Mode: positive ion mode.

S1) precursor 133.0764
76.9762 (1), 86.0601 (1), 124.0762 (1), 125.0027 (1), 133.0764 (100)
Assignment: Tentative composition C8H9N2+. This scan alone may not settle the call. RT 0.9 min.

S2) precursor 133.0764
78.9971 (1), 91.0544 (4, C7H7+ (loss of CH2N2)), 106.0654 (2, C7H8N+ (loss of HCN)), 106.9922 (3), 108.8656 (1), 133.0764 (100, precursor)
Assignment: Likely formula C8H8N2 ([M+H]+, ion C8H9N2+). Estimated probability 0.89. RT 0.9 min.
Candidates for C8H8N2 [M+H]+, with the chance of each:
0.26 4,4-diisocyanocyclohexene, [C-]#[N+]C1([N+]#[C-])CC=CCC1
0.03 5-buta-1,3-dien-2-ylpyrimidine, C=CC(=C)c1cncnc1
0.71 something else

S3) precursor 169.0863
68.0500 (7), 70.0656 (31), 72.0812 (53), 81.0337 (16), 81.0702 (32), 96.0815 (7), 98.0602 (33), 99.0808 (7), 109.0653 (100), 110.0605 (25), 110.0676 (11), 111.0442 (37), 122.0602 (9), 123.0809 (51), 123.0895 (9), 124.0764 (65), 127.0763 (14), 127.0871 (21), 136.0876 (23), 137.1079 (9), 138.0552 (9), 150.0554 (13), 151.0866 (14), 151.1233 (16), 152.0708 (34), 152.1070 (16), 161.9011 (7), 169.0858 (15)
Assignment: Neutral losses: C2H2O to 127.0763, C2H4O2 to 109.0653. Low-mass fragments fit 138.0552 C7H8NO2+, 127.0871 C6H11N2O+, 124.0764 C7H10NO+, 122.0602 C7H8NO+, 111.0442 C6H7O2+, 110.0605 C6H8NO+, 109.0653 C7H9O+, 99.0808 C6H11O+, 98.0602 C5H8NO+, 96.0815 C6H10N+, 81.0702 C6H9+, 81.0337 C5H5O+. RT 0.9 min.

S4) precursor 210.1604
70.0656 (17, C4H8N+ (loss of C7H12N2O)), 72.0812 (10, C4H10N+ (loss of C7H10N2O)), 84.0448 (4, C4H6NO+ (loss of C7H14N2)), 84.0809 (4, C5H10N+ (loss of C6H10N2O)), 86.0601 (4, C4H8NO+ (loss of C7H12N2)), 87.0442 (7), 97.0760 (4, C5H9N2+ (loss of C6H11NO)), 98.0602 (4, C5H8NO+ (loss of C6H12N2)), 99.0921 (8, C5H11N2+ (loss of C6H9NO)), 100.0760 (3, C5H10NO+ (loss of C6H10N2)), 105.0338 (23, C7H5O+ (loss of C4H15N3)), 107.0607 (6, C6H7N2+ (loss of C5H13NO)), 111.0920 (4, C6H11N2+ (loss of C5H9NO)), 136.0760 (5, C8H10NO+ (loss of C3H10N2)), 137.0712 (3, C7H9N2O+ (loss of C4H11N)), 139.0872 (4, C7H11N2O+ (loss of C4H9N)), 149.0600 (43), 151.0873 (7, C8H11N2O+ (loss of C3H9N)), 165.0665 (7), 165.1026 (5, C9H13N2O+ (loss of C2H7N)), 166.0869 (7), 179.0814 (4), 179.1186 (6, C10H15N2O+ (loss of CH5N)), 182.1653 (13, C10H20N3+ (loss of CO)), 191.1195 (3), 193.0973 (17), 193.1341 (11, C11H17N2O+ (loss of NH3)), 210.1608 (100, precursor)
Assignment: Tentative composition C11H20N3O+. Estimated probability 0.65. RT 0.9 min.

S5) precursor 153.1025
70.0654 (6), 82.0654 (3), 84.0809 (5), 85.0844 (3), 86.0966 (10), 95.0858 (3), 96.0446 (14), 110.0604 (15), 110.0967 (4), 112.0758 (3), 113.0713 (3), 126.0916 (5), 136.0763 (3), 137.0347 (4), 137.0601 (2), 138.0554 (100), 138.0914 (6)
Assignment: Composition C8H13N2O+; not identified further. Much of the strong signal is not assigned to this ion. RT 0.9 min.

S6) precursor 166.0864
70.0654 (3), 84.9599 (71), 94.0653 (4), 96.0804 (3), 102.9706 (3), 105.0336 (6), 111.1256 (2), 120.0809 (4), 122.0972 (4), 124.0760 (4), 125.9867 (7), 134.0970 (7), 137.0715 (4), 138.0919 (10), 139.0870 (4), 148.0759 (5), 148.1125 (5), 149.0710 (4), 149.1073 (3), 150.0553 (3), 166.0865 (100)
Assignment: Composition C9H12NO2+; not identified further. RT 0.9 min.

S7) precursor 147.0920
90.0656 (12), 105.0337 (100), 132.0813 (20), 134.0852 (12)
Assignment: Tentative composition C9H11N2+. This scan alone may not settle the call. Much of the strong signal is not assigned to this ion. RT 0.9 min.

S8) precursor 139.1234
58.8892 (1), 67.0549 (1), 68.9962 (1), 69.0702 (2), 70.0656 (43, C4H8N+ (loss of C4H7N)), 80.0498 (2, C5H6N+ (loss of C3H9N)), 82.0656 (4, C5H8N+ (loss of C3H7N)), 94.0655 (2, C6H8N+ (loss of C2H7N)), 96.0686 (3), 96.0809 (15, C6H10N+ (loss of C2H5N)), 97.0762 (2, C5H9N2+ (loss of C3H6)), 111.0924 (1), 112.0759 (14), 119.8378 (1), 139.1235 (100, precursor)
Assignment: Tentative composition C8H15N2+. Estimated probability 0.77. RT 0.9 min.

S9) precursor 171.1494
70.0655 (100, C4H8N+ (loss of C5H11NO)), 72.0813 (4), 84.0810 (3), 84.9599 (2), 86.0968 (4, C5H12N+ (loss of C4H7NO)), 89.0710 (3), 93.0704 (3), 111.0808 (7, C7H11O+ (loss of C2H8N2)), 112.0761 (6, C6H10NO+ (loss of C3H9N)), 125.0964 (8, C8H13O+ (loss of CH6N2)), 126.0917 (8, C7H12NO+ (loss of C2H7N)), 153.0912 (3), 154.0865 (4), 171.1495 (54, precursor)
Assignment: Likely formula C9H18N2O ([M+H]+, ion C9H19N2O+). Likely class: Carboxylic acids and derivatives. Estimated probability 0.81. RT 0.9 min.

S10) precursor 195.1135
70.0655 (89, C4H8N+ (loss of C6H7NO2)), 71.0687 (12), 72.0811 (18, C4H10N+ (loss of C6H5NO2)), 84.0809 (20, C5H10N+ (loss of C5H5NO2)), 86.0964 (15, C5H12N+ (loss of C5H3NO2)), 94.0654 (13, C6H8N+ (loss of C4H7NO2)), 98.0597 (9, C5H8NO+ (loss of C5H7NO)), 110.0605 (16, C6H8NO+ (loss of C4H7NO)), 120.0809 (14, C8H10N+ (loss of C2H5NO2)), 123.0918 (9), 124.0758 (17, C7H10NO+ (loss of C3H5NO)), 125.0711 (48, C6H9N2O+ (loss of C4H6O)), 129.1022 (15, C6H13N2O+ (loss of C4H2O)), 134.0969 (42, C9H12N+ (loss of CH3NO2)), 137.0714 (16, C7H9N2O+ (loss of C3H6O)), 138.0555 (14, C7H8NO2+ (loss of C3H7N)), 138.0918 (9, C8H12NO+ (loss of C2H3NO)), 151.0868 (34, C8H11N2O+ (loss of C2H4O)), 151.1233 (16, C9H15N2+ (loss of CO2)), 152.0708 (16, C8H10NO2+ (loss of C2H5N)), 152.1068 (21, C9H14NO+ (loss of HNCO)), 165.1026 (26, C9H13N2O+ (loss of CH2O)), 167.1180 (15, C9H15N2O+ (loss of CO)), 178.0855 (8), 179.0820 (63, C9H11N2O2+ (loss of CH4)), 179.1180 (100), 180.0865 (11), 180.1016 (14)
Assignment: Tentative composition C10H15N2O2+. Estimated probability 0.78. RT 0.9 min.

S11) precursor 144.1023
55.0547 (2), 67.0548 (2), 70.0656 (7, C4H8N+ (loss of C3H6O2)), 71.0494 (3), 71.0857 (2), 72.0811 (3), 81.0576 (28), 83.0494 (6, C5H7O+ (loss of C2H7NO)), 83.0857 (4, C6H11+ (loss of CH3NO2)), 84.0810 (3), 84.9599 (100), 85.0650 (27, C5H9O+ (loss of C2H5NO)), 88.1122 (9, C5H14N+ (loss of C2O2)), 98.0966 (8, C6H12N+ (loss of CH2O2)), 99.0443 (7, C5H7O2+ (loss of C2H7N)), 99.0807 (16, C6H11O+ (loss of CH3NO)), 100.0756 (3), 102.0916 (16, C5H12NO+ (loss of C2H2O)), 102.9705 (6), 113.0600 (38, C6H9O2+ (loss of CH5N)), 120.0244 (2), 126.0918 (13, C7H12NO+ (loss of H2O)), 127.0459 (3), 144.1024 (18, precursor)
Assignment: Composition C7H14NO2+; not identified further. Estimated probability 0.97. RT 0.9 min.

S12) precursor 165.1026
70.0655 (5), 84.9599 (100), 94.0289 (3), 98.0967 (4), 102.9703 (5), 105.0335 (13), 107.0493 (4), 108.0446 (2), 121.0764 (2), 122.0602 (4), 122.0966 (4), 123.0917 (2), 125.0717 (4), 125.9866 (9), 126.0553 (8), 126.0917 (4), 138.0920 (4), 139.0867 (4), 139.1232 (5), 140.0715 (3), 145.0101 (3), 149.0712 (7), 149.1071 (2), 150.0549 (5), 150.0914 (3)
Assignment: Composition C9H13N2O+; not identified further. This scan alone may not settle the call. Much of the strong signal is not assigned to this ion. RT 0.9 min.

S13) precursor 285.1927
70.0655 (72, C4H8N+), 71.0689 (4), 72.0811 (48, C4H10N+), 84.0447 (5, C4H6NO+), 84.0808 (10, C5H10N+), 86.0601 (8, C4H8NO+ (loss of C9H17N3O2)), 86.0967 (21, C5H12N+ (loss of C8H13N3O3)), 98.0603 (10, C5H8NO+ (loss of C8H17N3O2)), 112.0760 (10, C6H10NO+ (loss of C7H15N3O2)), 115.0869 (100, C5H11N2O+ (loss of C8H14N2O2)), 126.0552 (9, C6H8NO2+ (loss of C7H17N3O)), 127.0871 (37, C6H11N2O+ (loss of C7H14N2O2)), 129.1028 (26, C6H13N2O+ (loss of C7H12N2O2)), 139.0863 (4, C7H11N2O+ (loss of C6H14N2O2)), 140.0709 (6, C7H10NO2+ (loss of C6H15N3O)), 143.1185 (8, C7H15N2O+ (loss of C6H10N2O2)), 155.0821 (29, C7H11N2O2+ (loss of C6H14N2O)), 163.0753 (7, C10H11O2+ (loss of C3H14N4O)), 169.0614 (6, C7H9N2O3+ (loss of C6H16N2)), 169.1340 (7, C9H17N2O+ (loss of C4H8N2O2)), 171.1136 (4, C8H15N2O2+ (loss of C5H10N2O)), 173.0926 (9, C7H13N2O3+ (loss of C6H12N2)), 183.1136 (6, C9H15N2O2+ (loss of C4H10N2O)), 195.1137 (7, C10H15N2O2+ (loss of C3H10N2O)), 211.1442 (4, C11H19N2O2+ (loss of C2H6N2O)), 221.0919 (7), 223.1083 (6), 240.1342 (15, C11H18N3O3+ (loss of C2H7N))
Assignment: [M+H]+ of C13H24N4O3; a weak lead is Melanocyte-inhibiting factor, CC(C)CC(NC(=O)C1CCCN1)C(=O)NCC(N)=O or something close to it. This scan alone may not settle the call. Estimated probability 0.62. RT 1.0 min.
Candidates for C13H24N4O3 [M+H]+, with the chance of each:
0.17 Melanocyte-inhibiting factor, CC(C)CC(NC(=O)C1CCCN1)C(=O)NCC(N)=O
0.83 something else

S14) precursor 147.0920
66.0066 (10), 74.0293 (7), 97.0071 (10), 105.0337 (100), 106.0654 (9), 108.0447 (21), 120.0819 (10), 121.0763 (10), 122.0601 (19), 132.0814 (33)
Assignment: Tentative composition C9H11N2+. Much of the strong signal is not assigned to this ion. RT 1.0 min.

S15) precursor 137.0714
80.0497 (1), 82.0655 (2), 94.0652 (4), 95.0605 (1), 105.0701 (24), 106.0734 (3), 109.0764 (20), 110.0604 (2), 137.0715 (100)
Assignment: Composition C7H9N2O+; not identified further. RT 1.0 min.

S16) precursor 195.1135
70.0655 (68, C4H8N+ (loss of C6H7NO2)), 74.0604 (14, C3H8NO+ (loss of C7H7NO)), 93.0449 (4, C5H5N2+ (loss of C5H10O2)), 98.0602 (14, C5H8NO+ (loss of C5H7NO)), 103.0768 (3), 125.0708 (3, C6H9N2O+ (loss of C4H6O)), 136.0759 (3), 137.0714 (3, C7H9N2O+ (loss of C3H6O)), 149.1074 (9, C9H13N2+ (loss of CH2O2)), 150.0556 (3, C8H8NO2+ (loss of C2H7N)), 150.0913 (3, C9H12NO+ (loss of CH3NO)), 153.1024 (5, C8H13N2O+ (loss of C2H2O)), 162.0662 (6), 164.0708 (3, C9H10NO2+ (loss of CH5N)), 167.1176 (3, C9H15N2O+ (loss of CO)), 177.1016 (14), 177.8914 (2), 178.0865 (6, C10H12NO2+ (loss of NH3)), 178.1222 (5), 179.0822 (7, C9H11N2O2+ (loss of CH4)), 195.1132 (100, precursor)
Assignment: [M+H]+ of C10H14N2O2; a weak lead is O=C1C2CCCN2C(=O)C2CCCN12 or something close to it. Estimated probability 0.51. RT 1.0 min.
Candidates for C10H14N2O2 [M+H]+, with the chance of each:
0.51 O=C1C2CCCN2C(=O)C2CCCN12
0.03 C=CCC1NC(=O)C2CCCN2C1=O
0.46 something else

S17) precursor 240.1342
70.0655 (96, C4H8N+ (loss of C7H10N2O3)), 72.0813 (22, C4H10N+ (loss of C7H8N2O3)), 84.0810 (34, C5H10N+ (loss of C6H8N2O3)), 86.0602 (12, C4H8NO+ (loss of C7H10N2O2)), 86.0966 (17, C5H12N+ (loss of C6H6N2O3)), 98.0600 (25, C5H8NO+ (loss of C6H10N2O2)), 98.0966 (72, C6H12N+ (loss of C5H6N2O3)), 99.1000 (7), 100.0761 (10, C5H10NO+ (loss of C6H8N2O2)), 112.0762 (9, C6H10NO+ (loss of C5H8N2O2)), 115.0870 (61, C5H11N2O+ (loss of C6H7NO2)), 116.0709 (32, C5H10NO2+ (loss of C6H8N2O)), 126.0554 (21, C6H8NO2+ (loss of C5H10N2O)), 126.0916 (8, C7H12NO+ (loss of C4H6N2O2)), 128.0711 (8, C6H10NO2+ (loss of C5H8N2O)), 129.1027 (100, C6H13N2O+ (loss of C5H5NO2)), 139.0873 (7, C7H11N2O+ (loss of C4H7NO2)), 140.0711 (6, C7H10NO2+ (loss of C4H8N2O)), 140.1073 (12, C8H14NO+ (loss of C3H4N2O2)), 141.1028 (7, C7H13N2O+ (loss of C4H5NO2)), 143.1179 (8, C7H15N2O+ (loss of C4H3NO2)), 154.0861 (6, C8H12NO2+ (loss of C3H6N2O)), 183.1135 (7, C9H15N2O2+ (loss of C2H3NO)), 197.0930 (10, C9H13N2O3+ (loss of C2H5N)), 197.1295 (24, C10H17N2O2+ (loss of HNCO)), 197.1673 (6), 224.1394 (10), 225.1595 (23)
Assignment: Likely formula C11H17N3O3 ([M+H]+, ion C11H18N3O3+). This scan alone may not settle the call. Estimated probability 0.71. RT 1.0 min.
Candidates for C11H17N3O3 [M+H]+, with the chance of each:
0.19 O=C1CCC(C(=O)NCC(=O)N2CCCC2)N1
0.81 something else

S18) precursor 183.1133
70.0655 (31, C4H8N+ (loss of C5H7NO2)), 80.0497 (7, C5H6N+ (loss of C4H9NO2)), 95.0857 (5, C7H11+ (loss of C2H4N2O2)), 98.0603 (7, C5H8NO+ (loss of C4H7NO)), 101.9500 (10), 113.9639 (25), 115.0869 (100, C5H11N2O+ (loss of C4H4O)), 116.0899 (3), 123.0808 (10), 124.0759 (29, C7H10NO+ (loss of C2H5NO)), 137.0712 (33, C7H9N2O+ (loss of C2H6O)), 137.0970 (4), 137.1074 (4, C8H13N2+ (loss of CH2O2)), 138.0751 (3), 138.0917 (13, C8H12NO+ (loss of CH3NO)), 138.1278 (3), 140.0704 (4, C7H10NO2+ (loss of C2H5N)), 141.1026 (7, C7H13N2O+ (loss of C2H2O)), 141.9592 (7), 155.1179 (6, C8H15N2O+ (loss of CO)), 164.1186 (3), 165.0659 (23), 165.1027 (14, C9H13N2O+ (loss of H2O)), 165.1390 (3), 166.0865 (19, C9H12NO2+ (loss of NH3)), 166.0981 (6), 166.1230 (10), 183.1128 (58, precursor)
Assignment: Composition C9H15N2O2+; not identified further. This scan alone may not settle the call. Estimated probability 0.96. RT 1.0 min.

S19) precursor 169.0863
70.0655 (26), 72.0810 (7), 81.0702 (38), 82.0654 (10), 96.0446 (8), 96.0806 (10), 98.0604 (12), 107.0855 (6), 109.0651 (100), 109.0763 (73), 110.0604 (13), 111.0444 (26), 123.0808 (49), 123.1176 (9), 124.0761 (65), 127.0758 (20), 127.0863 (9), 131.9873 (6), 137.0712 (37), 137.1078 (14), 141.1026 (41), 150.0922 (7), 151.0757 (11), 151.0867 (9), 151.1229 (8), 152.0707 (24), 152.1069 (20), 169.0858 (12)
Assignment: Neutral losses: H2O to 151.0757, C2H2O to 127.0758, C2H4O2 to 109.0651. Low-mass fragments fit 137.0712 C7H9N2O+, 127.0758 C7H11O2+, 124.0761 C7H10NO+, 111.0444 C6H7O2+, 110.0604 C6H8NO+, 109.0763 C6H9N2+, 109.0651 C7H9O+, 107.0855 C8H11+, 98.0604 C5H8NO+, 96.0806 C6H10N+, 96.0446 C5H6NO+, 81.0702 C6H9+. RT 1.0 min.

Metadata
Sample origin: Homo sapiens
MS platform: Q Exactive
Preparation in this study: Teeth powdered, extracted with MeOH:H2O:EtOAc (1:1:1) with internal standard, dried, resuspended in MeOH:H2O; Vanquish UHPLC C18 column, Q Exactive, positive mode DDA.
Material: tooth crown (enamel and dentin)
Method: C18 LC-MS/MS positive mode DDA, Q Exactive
Treatment: hydrogen peroxide bleaching
Project: phase 3 300 human teeth samples
